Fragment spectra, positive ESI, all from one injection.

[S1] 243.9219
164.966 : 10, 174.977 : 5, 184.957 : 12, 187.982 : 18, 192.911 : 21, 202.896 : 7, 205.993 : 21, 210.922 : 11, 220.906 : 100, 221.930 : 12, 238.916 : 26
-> Likely inorganic or metal-containing ion. Eluted at 224 s.

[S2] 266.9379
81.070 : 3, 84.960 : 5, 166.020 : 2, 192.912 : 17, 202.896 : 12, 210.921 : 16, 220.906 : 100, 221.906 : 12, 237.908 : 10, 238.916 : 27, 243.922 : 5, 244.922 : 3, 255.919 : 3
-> Likely inorganic or metal-containing ion. Eluted at 225 s.

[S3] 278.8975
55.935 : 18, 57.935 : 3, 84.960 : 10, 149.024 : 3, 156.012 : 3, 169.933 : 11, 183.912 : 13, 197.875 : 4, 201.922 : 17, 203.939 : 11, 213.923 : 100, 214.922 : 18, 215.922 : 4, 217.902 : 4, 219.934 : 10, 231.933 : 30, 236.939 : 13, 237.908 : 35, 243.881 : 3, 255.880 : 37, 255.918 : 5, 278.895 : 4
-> Likely inorganic or metal-containing ion. Eluted at 225 s.

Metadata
Instrument: Q Exactive
Study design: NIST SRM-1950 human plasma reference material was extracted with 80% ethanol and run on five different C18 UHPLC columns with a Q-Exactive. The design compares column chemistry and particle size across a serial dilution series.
This injection: method: Luna 1.6 um C18 PS; run type: blank
Title: NIST Standard Reference Material Human Serum - Column Comparability
Accession: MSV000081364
